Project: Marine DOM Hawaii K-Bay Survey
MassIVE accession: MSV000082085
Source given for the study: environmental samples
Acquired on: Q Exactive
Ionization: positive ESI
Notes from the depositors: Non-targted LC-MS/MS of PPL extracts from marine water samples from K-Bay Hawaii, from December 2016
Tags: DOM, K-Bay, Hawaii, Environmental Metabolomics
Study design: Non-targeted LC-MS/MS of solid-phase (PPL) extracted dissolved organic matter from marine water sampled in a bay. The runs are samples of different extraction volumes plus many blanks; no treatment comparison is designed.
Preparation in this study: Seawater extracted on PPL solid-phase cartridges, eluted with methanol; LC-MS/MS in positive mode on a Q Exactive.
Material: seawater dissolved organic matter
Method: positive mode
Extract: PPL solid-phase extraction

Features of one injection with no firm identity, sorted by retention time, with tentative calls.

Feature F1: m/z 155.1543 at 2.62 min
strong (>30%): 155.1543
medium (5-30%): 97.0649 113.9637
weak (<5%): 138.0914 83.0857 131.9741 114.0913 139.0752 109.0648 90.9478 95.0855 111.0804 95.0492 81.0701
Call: Low-mass fragments fit 95.0855 C7H11+, 83.0857 C6H11+, 81.0701 C6H9+. No formula scored well. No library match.

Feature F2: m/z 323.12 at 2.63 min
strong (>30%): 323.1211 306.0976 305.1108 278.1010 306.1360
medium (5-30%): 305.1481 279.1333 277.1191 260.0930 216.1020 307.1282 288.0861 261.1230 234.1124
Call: No formula scored well. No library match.

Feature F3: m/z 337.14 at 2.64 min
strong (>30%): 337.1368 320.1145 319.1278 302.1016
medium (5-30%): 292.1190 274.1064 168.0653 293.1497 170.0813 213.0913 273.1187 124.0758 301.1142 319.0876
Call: No formula scored well. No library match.

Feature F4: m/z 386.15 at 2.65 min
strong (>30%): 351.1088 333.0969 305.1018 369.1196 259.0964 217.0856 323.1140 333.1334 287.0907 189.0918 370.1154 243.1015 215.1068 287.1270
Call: No formula scored well. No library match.

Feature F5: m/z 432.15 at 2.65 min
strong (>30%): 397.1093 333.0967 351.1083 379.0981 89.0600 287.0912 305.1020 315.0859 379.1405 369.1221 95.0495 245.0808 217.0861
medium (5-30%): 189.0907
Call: Low-mass fragments fit 95.0495 C6H7O+, 89.0600 C4H9O2+. No formula scored well. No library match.

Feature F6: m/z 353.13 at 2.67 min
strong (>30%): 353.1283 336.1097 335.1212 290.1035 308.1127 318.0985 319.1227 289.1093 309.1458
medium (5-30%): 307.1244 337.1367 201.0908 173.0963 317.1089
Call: No formula scored well. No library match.

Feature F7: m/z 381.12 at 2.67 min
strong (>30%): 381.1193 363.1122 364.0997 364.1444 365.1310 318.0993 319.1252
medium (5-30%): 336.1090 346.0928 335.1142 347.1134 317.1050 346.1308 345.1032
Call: No formula scored well. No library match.

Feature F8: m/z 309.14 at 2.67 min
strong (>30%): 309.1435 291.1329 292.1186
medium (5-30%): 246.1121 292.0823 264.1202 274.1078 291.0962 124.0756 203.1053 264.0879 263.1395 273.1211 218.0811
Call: Probably not a sample metabolite as such: calcium adduct ion, CaC12H29O4S+.

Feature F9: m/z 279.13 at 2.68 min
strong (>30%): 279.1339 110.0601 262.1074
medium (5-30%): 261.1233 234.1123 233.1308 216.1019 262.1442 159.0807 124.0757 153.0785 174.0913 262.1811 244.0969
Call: No formula scored well. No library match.

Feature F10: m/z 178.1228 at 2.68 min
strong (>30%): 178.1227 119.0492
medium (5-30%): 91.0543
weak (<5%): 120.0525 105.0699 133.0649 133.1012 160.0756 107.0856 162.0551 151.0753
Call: Low-mass fragments fit 133.1012 C10H13+, 105.0699 C8H9+, 91.0543 C7H7+. No formula scored well. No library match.

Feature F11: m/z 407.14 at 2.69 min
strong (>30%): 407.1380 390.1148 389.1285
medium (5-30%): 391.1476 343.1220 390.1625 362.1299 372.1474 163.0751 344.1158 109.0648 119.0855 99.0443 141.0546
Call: Low-mass fragments fit 119.0855 C9H11+, 99.0443 C5H7O2+. No formula scored well. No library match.

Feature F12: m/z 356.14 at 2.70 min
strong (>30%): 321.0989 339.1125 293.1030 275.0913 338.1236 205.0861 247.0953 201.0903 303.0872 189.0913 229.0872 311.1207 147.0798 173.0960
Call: No formula scored well. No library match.

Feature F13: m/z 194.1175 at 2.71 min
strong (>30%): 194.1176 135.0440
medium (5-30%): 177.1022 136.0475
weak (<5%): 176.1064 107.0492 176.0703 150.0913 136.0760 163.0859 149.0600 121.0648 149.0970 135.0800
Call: Low-mass fragments fit 136.0760 C8H10NO+. No formula scored well. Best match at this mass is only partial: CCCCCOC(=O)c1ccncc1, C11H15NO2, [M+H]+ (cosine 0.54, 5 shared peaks).

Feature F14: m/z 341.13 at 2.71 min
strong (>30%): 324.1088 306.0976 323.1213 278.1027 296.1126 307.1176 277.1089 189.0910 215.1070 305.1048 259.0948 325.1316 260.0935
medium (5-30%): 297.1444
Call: Likely metal adduct ion.

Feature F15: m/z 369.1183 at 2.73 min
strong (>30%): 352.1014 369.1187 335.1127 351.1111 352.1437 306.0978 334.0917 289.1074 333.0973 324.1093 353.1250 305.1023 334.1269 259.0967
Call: Likely metal adduct ion.

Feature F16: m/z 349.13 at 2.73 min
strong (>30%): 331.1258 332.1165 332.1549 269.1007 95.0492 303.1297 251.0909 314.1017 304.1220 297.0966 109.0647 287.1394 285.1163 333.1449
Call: No formula scored well. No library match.

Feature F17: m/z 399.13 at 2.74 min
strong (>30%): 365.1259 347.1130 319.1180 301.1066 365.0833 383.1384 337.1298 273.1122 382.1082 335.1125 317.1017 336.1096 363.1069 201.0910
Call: Likely metal adduct ion.

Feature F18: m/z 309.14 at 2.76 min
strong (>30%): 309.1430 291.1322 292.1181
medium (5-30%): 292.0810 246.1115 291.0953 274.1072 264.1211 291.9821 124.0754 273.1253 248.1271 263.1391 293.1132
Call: Probably not a sample metabolite as such: calcium adduct ion, CaC12H29O4S+.

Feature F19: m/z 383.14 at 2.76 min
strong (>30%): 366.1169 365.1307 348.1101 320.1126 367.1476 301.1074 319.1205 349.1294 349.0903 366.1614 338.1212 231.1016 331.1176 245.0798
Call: Likely metal adduct ion.

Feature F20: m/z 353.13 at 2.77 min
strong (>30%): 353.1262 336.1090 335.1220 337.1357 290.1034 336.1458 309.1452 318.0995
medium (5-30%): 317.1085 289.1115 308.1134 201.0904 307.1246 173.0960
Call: No formula scored well. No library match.

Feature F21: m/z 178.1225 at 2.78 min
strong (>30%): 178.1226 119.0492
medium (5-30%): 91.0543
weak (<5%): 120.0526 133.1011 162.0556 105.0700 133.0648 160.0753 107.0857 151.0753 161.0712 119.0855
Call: Low-mass fragments fit 133.1011 C10H13+, 105.0700 C8H9+, 91.0543 C7H7+. No formula scored well. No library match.

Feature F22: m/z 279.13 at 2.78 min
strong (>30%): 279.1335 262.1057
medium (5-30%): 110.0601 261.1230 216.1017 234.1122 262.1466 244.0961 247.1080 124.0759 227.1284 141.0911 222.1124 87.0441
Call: Low-mass fragments fit 87.0441 C4H7O2+. No formula scored well. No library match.

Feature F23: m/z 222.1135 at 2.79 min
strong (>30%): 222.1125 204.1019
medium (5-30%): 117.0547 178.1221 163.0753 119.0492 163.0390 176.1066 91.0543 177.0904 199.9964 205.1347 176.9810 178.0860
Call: Low-mass fragments fit 117.0547 C5H9O3+, 91.0543 C7H7+. No formula scored well. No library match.

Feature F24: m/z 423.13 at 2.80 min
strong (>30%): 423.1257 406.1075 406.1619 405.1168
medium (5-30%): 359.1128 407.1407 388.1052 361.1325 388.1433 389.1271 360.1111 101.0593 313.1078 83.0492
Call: No formula scored well. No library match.

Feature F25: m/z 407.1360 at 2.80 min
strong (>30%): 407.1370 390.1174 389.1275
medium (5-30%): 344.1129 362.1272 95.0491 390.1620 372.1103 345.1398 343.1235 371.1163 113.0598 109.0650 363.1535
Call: No formula scored well. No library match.

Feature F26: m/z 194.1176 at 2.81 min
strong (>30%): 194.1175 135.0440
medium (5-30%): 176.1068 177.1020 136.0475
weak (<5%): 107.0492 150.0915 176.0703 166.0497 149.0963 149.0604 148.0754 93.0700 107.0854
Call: No formula scored well. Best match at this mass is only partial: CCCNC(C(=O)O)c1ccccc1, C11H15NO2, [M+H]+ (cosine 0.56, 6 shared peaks).

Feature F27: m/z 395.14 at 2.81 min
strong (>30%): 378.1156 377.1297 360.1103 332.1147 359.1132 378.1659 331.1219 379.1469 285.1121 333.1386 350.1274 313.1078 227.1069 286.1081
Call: No formula scored well. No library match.

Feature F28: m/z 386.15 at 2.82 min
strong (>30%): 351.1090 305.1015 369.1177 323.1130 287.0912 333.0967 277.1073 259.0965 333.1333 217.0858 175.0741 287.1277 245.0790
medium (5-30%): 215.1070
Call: No formula scored well. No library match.

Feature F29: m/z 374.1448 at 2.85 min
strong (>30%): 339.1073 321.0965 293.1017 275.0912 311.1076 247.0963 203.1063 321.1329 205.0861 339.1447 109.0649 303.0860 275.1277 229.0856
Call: No formula scored well. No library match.
